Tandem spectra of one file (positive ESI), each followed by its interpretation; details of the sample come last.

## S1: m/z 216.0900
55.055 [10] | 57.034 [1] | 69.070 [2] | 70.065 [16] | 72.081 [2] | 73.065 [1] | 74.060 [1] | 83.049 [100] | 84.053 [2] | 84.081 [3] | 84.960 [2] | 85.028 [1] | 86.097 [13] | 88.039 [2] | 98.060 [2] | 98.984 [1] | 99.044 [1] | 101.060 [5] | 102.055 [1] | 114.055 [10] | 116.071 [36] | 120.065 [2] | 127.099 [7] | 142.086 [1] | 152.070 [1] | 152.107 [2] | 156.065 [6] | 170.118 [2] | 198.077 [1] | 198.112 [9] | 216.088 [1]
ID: Small ions: 86.097 C5H12N+, 83.049 C5H7O+, 70.065 C4H8N+, 55.055 C4H7+. Commonly read as 70.065 (proline immonium), though other structures fit. Elutes at 1.1 min.

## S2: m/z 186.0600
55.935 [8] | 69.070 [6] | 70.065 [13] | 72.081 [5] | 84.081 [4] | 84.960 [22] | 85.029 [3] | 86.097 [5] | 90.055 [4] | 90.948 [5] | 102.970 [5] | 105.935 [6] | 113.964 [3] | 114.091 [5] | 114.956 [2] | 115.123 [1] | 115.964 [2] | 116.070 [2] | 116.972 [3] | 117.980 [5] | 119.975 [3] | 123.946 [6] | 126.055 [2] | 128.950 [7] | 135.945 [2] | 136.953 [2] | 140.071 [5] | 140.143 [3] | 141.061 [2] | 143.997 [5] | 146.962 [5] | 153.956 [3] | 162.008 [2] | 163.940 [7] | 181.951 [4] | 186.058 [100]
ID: Small ions: 126.055 C6H8NO2+, 116.070 C5H10NO2+, 114.091 C6H12NO+, 85.029 C4H5O2+, 84.081 C5H10N+, 72.081 C4H10N+, 70.065 C4H8N+, 69.070 C5H9+. Commonly read as 84.081 (lysine or pipecolate immonium), 70.065 (proline immonium), though other structures fit. Elutes at 1.1 min.

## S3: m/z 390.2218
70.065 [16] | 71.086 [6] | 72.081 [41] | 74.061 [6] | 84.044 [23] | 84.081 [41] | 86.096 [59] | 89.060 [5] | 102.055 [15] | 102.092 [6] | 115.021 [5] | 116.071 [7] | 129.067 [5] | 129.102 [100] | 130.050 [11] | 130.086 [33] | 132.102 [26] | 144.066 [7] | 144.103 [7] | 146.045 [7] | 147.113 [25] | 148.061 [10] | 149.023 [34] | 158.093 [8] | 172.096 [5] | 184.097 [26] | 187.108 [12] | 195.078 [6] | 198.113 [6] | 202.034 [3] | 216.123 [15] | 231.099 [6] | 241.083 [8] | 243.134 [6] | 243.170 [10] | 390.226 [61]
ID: Small ions: 147.113 C6H15N2O2+, 144.103 C7H14NO2+, 144.066 C6H10NO3+, 130.050 C5H8NO3+, 116.071 C5H10NO2+, 102.092 C5H12NO+, 102.055 C4H8NO2+, 89.060 C4H9O2+, 86.096 C5H12N+, 84.081 C5H10N+, 84.044 C4H6NO+, 74.061 C3H8NO+, 72.081 C4H10N+, 71.086 C5H11+, 70.065 C4H8N+. Commonly read as 86.096 (leucine or isoleucine immonium), 84.081 (lysine or pipecolate immonium), 84.044 (glutamate or glutamine fragment), though other structures fit. Elutes at 1.1 min.

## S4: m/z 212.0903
55.055 [10] = C4H7+ | 57.070 [7] = C4H9+ | 68.050 [50] = C4H6N+ | 69.070 [47] = C5H9+ | 70.065 [100] = C4H8N+ | 72.081 [11] = C4H10N+ | 83.049 [32] = C5H7O+ | 84.044 [23] = C4H6NO+ | 84.081 [28] = C5H10N+ | 86.096 [30] | 87.044 [8] = C4H7O2+ | 88.039 [25] = C3H6NO2+ | 89.060 [41] = C4H9O2+ | 91.031 [7] | 102.055 [27] = C4H8NO2+ | 113.021 [27] | 113.964 [25] | 116.071 [29] = C5H10NO2+ | 124.074 [25] | 129.102 [12] | 136.076 [33] = C8H10NO+ | 138.055 [8] = C7H8NO2+ | 152.034 [11] = C7H6NO3+ | 152.071 [9] = C8H10NO2+ | 165.102 [37] | 166.061 [23] | 166.086 [21] = C9H12NO2+ | 170.044 [28] = C7H8NO4+ | 170.056 [50] = C8H10O4+• | 184.096 [8] = C9H14NO3+ | 194.045 [11] | 194.081 [24] = C10H12NO3+ | 195.123 [13] | 195.149 [10] | 198.040 [95] | 212.091 [84] = precursor
ID: Ion formula probably C10H14NO4+. A better scan would help confirm this. Estimated probability 0.87. Elutes at 1.1 min.
Chance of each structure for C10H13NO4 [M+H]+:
  4-[2-formyl-5-(hydroxymethyl)pyrrol-1-yl]butanoic acid, O=Cc1ccc(CO)n1CCCC(=O)O: 27%
  Makomotine D, COC(=O)C(C)n1c(C=O)ccc1CO: 4%
  2-[2-formyl-5-(hydroxymethyl)pyrrol-1-yl]butanoic acid, CCC(C(=O)O)n1c(C=O)ccc1CO: 3%
  not listed: 66%

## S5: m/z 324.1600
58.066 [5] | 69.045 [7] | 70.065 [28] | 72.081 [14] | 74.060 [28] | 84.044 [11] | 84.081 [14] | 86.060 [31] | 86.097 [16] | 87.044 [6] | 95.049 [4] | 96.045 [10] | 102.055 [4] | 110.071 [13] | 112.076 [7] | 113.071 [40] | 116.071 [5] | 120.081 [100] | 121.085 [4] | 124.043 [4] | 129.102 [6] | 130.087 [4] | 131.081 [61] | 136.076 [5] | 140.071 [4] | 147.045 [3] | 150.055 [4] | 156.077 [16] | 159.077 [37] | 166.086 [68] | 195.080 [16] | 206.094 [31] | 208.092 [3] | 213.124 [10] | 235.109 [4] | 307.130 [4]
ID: Small ions: 159.077 C6H11N2O3+, 131.081 C5H11N2O2+, 129.102 C6H13N2O+, 120.081 C8H10N+, 113.071 C5H9N2O+, 112.076 C6H10NO+, 96.045 C5H6NO+, 87.044 C4H7O2+, 86.097 C5H12N+, 86.060 C4H8NO+, 84.081 C5H10N+, 84.044 C4H6NO+, 74.060 C3H8NO+, 72.081 C4H10N+, 70.065 C4H8N+, 69.045 C3H5N2+. Commonly read as 120.081 (phenylalanine immonium), 86.097 (leucine or isoleucine immonium), 70.065 (proline immonium), though other structures fit. Ranked ion formulas (unconfirmed): C12H26N3O5S+ 0.33. Elutes at 1.1 min.

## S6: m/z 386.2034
60.056 [18] | 70.065 [48] = C4H8N+ | 72.081 [27] = C4H10N+ | 81.034 [17] = C5H5O+ | 83.049 [16] = C5H7O+ | 84.081 [20] = C5H10N+ | 86.096 [22] = C5H12N+ | 87.044 [22] = C4H7O2+ | 89.060 [13] = C4H9O2+ | 98.060 [12] = C5H8NO+ | 98.096 [16] = C6H12N+ | 100.076 [13] = C5H10NO+ | 110.071 [7] = C5H8N3+ | 112.087 [15] = C5H10N3+ | 114.103 [14] = C5H12N3+ | 116.070 [7] = C5H10NO2+ | 131.070 [6] = C6H11O3+ | 140.082 [32] = C6H10N3O+ | 148.060 [16] = C5H10NO4+ | 152.107 [67] = C9H14NO+ | 155.071 [5] = C8H11O3+ | 158.093 [12] = C6H12N3O2+ | 166.122 [7] = C10H16NO+ | 173.092 [7] = C7H13N2O3+ | 175.119 [30] = C6H15N4O2+ | 179.117 [5] = C10H15N2O+ | 180.102 [20] = C10H14NO2+ | 194.130 [5] | 197.127 [6] | 215.139 [5] = C10H19N2O3+ | 222.123 [6] = C11H16N3O2+ | 239.150 [6] | 257.161 [26] = C11H21N4O3+ | 271.177 [5] = C12H23N4O3+ | 283.172 [5] | 386.203 [100] = precursor
ID: Ion formula probably C16H28N5O6+. The call may need more than this one scan. Estimated probability 0.51. Elutes at 1.2 min.

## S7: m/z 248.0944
55.055 [13] = C4H7+ | 56.050 [20] = C3H6N+ | 69.070 [3] | 70.065 [19] = C4H8N+ | 72.081 [37] = C4H10N+ | 74.024 [4] | 83.049 [80] = C5H7O+ | 84.044 [7] = C4H6NO+ | 84.081 [14] = C5H10N+ | 84.960 [4] | 85.065 [10] = C5H9O+ | 86.097 [13] = C5H12N+ | 87.026 [27] = C4H7S+ | 88.039 [14] = C3H6NO2+ | 90.055 [13] = C3H8NO2+ | 102.055 [7] = C4H8NO2+ | 110.071 [9] | 115.021 [100] = C5H7OS+ | 116.071 [11] = C5H10NO2+ | 121.089 [4] | 129.102 [4] | 130.050 [15] = C5H8NO3+ | 130.086 [10] = C6H12NO2+ | 136.076 [9] = C8H10NO+ | 138.091 [8] = C8H12NO+ | 144.102 [13] = C7H14NO2+ | 149.027 [3] | 152.070 [3] | 166.054 [22] = C5H12NO3S+ | 166.086 [8] = C9H12NO2+ | 167.107 [4] = C10H15O2+ | 184.097 [41] = C9H14NO3+ | 186.113 [3] | 202.052 [3] | 202.107 [9] = C9H16NO4+ | 230.138 [8]
ID: Ion formula probably C10H18NO4S+. Class: Carboxylic acids and derivatives. Estimated probability 0.67. Elutes at 1.2 min.
Chance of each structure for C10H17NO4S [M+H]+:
  CCC=CC(=O)NC(CCS(C)=O)C(=O)O (in silico): 14%
  not listed: 86%

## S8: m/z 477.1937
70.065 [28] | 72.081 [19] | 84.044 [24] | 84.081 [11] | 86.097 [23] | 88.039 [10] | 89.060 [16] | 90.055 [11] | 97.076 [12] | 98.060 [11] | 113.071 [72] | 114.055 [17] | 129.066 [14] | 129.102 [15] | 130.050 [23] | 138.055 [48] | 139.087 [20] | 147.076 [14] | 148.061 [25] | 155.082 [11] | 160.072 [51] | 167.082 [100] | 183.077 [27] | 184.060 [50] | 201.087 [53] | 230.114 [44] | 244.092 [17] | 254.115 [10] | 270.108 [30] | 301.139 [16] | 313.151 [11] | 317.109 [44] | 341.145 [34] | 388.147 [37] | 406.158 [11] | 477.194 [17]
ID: Small ions: 147.076 C5H11N2O3+, 139.087 C7H11N2O+, 130.050 C5H8NO3+, 129.102 C6H13N2O+, 129.066 C5H9N2O2+, 114.055 C5H8NO2+, 113.071 C5H9N2O+, 98.060 C5H8NO+, 97.076 C5H9N2+, 90.055 C3H8NO2+, 89.060 C4H9O2+, 88.039 C3H6NO2+, 86.097 C5H12N+, 84.081 C5H10N+, 84.044 C4H6NO+, 72.081 C4H10N+, 70.065 C4H8N+. Commonly read as 89.060 (polyethylene glycol unit), 86.097 (leucine or isoleucine immonium), 84.044 (glutamate or glutamine fragment), though other structures fit. Ranked ion formulas (unconfirmed): C17H29N6O10+ 0.34. Elutes at 1.2 min.

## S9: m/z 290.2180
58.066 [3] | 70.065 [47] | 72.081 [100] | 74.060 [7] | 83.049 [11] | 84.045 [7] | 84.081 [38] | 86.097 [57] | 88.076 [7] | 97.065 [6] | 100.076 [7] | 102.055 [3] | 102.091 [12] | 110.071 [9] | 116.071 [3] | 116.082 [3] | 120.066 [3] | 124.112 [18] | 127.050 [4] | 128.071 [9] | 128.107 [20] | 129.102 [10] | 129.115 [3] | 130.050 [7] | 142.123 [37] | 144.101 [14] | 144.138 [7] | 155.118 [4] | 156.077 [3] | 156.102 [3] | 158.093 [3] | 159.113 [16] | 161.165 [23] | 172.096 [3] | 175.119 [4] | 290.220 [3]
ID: Small ions: 161.165 C8H21N2O+, 88.076 C4H10NO+, 86.097 C5H12N+, 84.081 C5H10N+, 84.045 C4H6NO+, 83.049 C5H7O+, 74.060 C3H8NO+, 72.081 C4H10N+, 70.065 C4H8N+. Commonly read as 86.097 (leucine or isoleucine immonium), 84.081 (lysine or pipecolate immonium), 70.065 (proline immonium), though other structures fit. Elutes at 1.2 min.

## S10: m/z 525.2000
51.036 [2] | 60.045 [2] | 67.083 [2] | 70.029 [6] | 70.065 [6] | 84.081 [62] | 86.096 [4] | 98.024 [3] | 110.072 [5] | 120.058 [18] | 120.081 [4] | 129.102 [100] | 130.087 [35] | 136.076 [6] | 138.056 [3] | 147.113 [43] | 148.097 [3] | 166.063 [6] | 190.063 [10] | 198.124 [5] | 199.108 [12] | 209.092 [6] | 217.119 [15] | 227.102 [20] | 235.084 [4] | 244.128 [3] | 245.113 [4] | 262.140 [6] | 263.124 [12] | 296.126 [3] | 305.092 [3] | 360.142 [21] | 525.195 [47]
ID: Small ions: 147.113 C6H15N2O2+, 136.076 C8H10NO+, 130.087 C6H12NO2+, 84.081 C5H10N+, 70.065 C4H8N+, 70.029 C3H4NO+. Commonly read as 84.081 (lysine or pipecolate immonium), though other structures fit. Elutes at 1.2 min.

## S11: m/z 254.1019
60.045 [16] = C2H6NO+ | 69.070 [2] | 70.065 [5] = C4H8N+ | 72.081 [2] | 84.081 [6] = C5H10N+ | 86.096 [4] | 87.044 [24] = C4H7O2+ | 88.039 [9] = C3H6NO2+ | 90.055 [20] = C3H8NO2+ | 91.054 [4] = C7H7+ benzyl/tropylium | 103.054 [2] | 105.070 [2] | 106.050 [34] = C3H8NO3+ | 110.071 [2] | 119.049 [6] = C8H7O+ | 120.081 [4] = C8H10N+ phenylalanine immonium | 121.065 [13] = C8H9O+ | 123.044 [2] | 129.102 [2] | 131.071 [2] | 136.076 [100] = C8H10NO+ tyrosine immonium | 137.060 [2] | 137.079 [4] | 151.097 [2] | 156.077 [1] | 165.041 [2] | 165.054 [9] = C9H9O3+ (*C(Cc1ccc(O)cc1)C(=O)O) | 182.081 [6] = C9H12NO3+ (*NC(Cc1ccc(O)cc1)C(=O)O) | 194.081 [4] | 195.112 [2] | 208.097 [49] = C11H14NO3+ | 209.101 [2] | 213.923 [5] | 219.051 [1] | 236.092 [5] = C12H14NO4+ | 254.102 [5] = precursor
ID: Likely N-Lactoyl-tyrosine (N-Lac-Tyr), CC(O)C(=O)NC(Cc1ccc(O)cc1)C(=O)O (C12H15NO5, [M+H]+). Class: Carboxylic acids and derivatives. Estimated probability 0.81. Elutes at 1.2 min.
Chance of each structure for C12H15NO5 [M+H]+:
  N-Lactoyl-tyrosine (N-Lac-Tyr), CC(O)C(=O)NC(Cc1ccc(O)cc1)C(=O)O: 81%
  not listed: 19%

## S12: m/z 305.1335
69.070 [6] = C5H9+ | 70.065 [16] = C4H8N+ | 72.081 [20] = C4H10N+ | 74.060 [11] = C3H8NO+ | 76.039 [5] = C2H6NO2+ | 84.044 [3] | 84.081 [11] = C5H10N+ | 86.096 [25] = C5H12N+ | 88.039 [17] = C3H6NO2+ | 95.061 [6] = C5H7N2+ | 102.055 [5] = C4H8NO2+ | 110.071 [7] | 116.034 [5] = C4H6NO3+ | 116.071 [8] = C5H10NO2+ | 118.086 [3] | 120.066 [10] = C4H10NO3+ | 129.102 [5] = C6H13N2O+ | 130.050 [16] = C5H8NO3+ | 130.086 [5] = C6H12NO2+ | 132.102 [3] | 134.045 [20] = C4H8NO4+ | 140.107 [7] = C8H14NO+ | 142.123 [6] = C8H16NO+ | 144.102 [100] = C7H14NO2+ | 145.106 [3] | 156.077 [2] | 158.118 [3] | 170.118 [15] = C9H16NO2+ | 172.097 [15] = C8H14NO3+ | 173.092 [3] | 184.097 [5] = C9H14NO3+ | 186.113 [5] = C9H16NO3+ | 199.155 [14] | 243.146 [3] | 261.145 [2] | 269.150 [5]
ID: Likely formula C12H20N2O7 ([M+H]+, ion C12H21N2O7+). Class: Carboxylic acids and derivatives. A better scan would help confirm this. Estimated probability 0.88. Elutes at 1.3 min.

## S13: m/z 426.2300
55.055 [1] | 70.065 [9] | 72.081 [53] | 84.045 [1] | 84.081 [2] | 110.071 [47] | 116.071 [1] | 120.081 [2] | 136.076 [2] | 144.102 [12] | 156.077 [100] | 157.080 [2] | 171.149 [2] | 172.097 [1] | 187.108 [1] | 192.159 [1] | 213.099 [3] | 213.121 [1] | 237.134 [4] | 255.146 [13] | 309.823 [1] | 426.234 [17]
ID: Small ions: 156.077 C6H10N3O2+, 110.071 C5H8N3+, 72.081 C4H10N+, 70.065 C4H8N+. Commonly read as 110.071 (histidine immonium), though other structures fit. Elutes at 1.3 min.

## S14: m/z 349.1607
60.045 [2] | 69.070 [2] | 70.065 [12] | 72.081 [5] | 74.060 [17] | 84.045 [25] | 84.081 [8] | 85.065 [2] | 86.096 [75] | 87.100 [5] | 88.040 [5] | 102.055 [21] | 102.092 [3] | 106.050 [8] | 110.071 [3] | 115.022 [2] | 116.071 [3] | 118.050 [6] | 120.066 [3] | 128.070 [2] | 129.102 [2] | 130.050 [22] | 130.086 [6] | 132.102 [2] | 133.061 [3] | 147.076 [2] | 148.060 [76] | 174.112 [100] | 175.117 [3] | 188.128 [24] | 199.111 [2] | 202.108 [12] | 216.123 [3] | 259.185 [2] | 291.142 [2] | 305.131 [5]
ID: Ranked ion formulas (unconfirmed): C14H25N2O8+ 0.57. If right, neutral C14H24N2O8, [M+H]+. Assuming C14H25N2O8+: assigned ions: 202.108 C9H16NO4+, 188.128 C9H18NO3+, 174.112 C8H16NO3+, 148.060 C5H10NO4+, 130.086 C6H12NO2+, 130.050 C5H8NO3+, 118.050 C4H8NO3+, 106.050 C3H8NO3+, 102.055 C4H8NO2+, 88.040 C3H6NO2+, 86.096 C5H12N+, 84.081 C5H10N+, 84.045 C4H6NO+, 74.060 C3H8NO+, 72.081 C4H10N+, 70.065 C4H8N+. Elutes at 1.3 min.

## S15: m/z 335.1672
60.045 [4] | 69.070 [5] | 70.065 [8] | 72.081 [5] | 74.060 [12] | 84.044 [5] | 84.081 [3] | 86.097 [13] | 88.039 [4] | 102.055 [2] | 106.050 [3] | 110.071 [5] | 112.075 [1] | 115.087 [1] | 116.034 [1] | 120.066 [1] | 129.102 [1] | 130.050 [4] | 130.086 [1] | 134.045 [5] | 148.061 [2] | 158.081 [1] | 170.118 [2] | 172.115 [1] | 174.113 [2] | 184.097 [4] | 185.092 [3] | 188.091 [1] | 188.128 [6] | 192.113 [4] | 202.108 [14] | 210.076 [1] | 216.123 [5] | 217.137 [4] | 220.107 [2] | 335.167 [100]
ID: Small ions: 174.113 C8H16NO3+, 130.050 C5H8NO3+, 120.066 C4H10NO3+, 116.034 C4H6NO3+, 115.087 C5H11N2O+, 110.071 C5H8N3+, 106.050 C3H8NO3+, 102.055 C4H8NO2+, 88.039 C3H6NO2+, 86.097 C5H12N+, 84.081 C5H10N+, 84.044 C4H6NO+, 74.060 C3H8NO+, 72.081 C4H10N+, 70.065 C4H8N+, 69.070 C5H9+, 60.045 C2H6NO+. Commonly read as 110.071 (histidine immonium), 86.097 (leucine or isoleucine immonium), 84.081 (lysine or pipecolate immonium), though other structures fit. Ranked ion formulas (unconfirmed): C11H23N6O6+ 0.15. Elutes at 1.3 min.

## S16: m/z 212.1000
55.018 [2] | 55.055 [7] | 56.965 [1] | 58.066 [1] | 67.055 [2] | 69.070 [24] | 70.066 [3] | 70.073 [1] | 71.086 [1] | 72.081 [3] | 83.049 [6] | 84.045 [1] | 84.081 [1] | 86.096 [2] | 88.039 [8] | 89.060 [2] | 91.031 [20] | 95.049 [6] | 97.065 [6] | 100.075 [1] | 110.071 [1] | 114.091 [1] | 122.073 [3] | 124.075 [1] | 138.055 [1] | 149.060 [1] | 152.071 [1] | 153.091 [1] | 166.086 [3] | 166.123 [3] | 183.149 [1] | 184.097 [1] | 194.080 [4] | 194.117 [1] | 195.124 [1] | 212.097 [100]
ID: Small ions: 166.123 C10H16NO+, 89.060 C4H9O2+, 88.039 C3H6NO2+, 86.096 C5H12N+, 84.045 C4H6NO+, 83.049 C5H7O+, 72.081 C4H10N+, 70.066 C4H8N+, 55.055 C4H7+, 55.018 C3H3O+. Elutes at 1.3 min.

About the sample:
Source given for the study: environmental samples
MS platform: Q Exactive
Study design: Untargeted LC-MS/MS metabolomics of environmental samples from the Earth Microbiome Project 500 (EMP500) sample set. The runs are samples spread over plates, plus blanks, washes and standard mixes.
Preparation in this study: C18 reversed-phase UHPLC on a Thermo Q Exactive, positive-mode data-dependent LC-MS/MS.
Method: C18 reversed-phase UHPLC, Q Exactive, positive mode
Title: EMP 500 Metabolomics
Keywords: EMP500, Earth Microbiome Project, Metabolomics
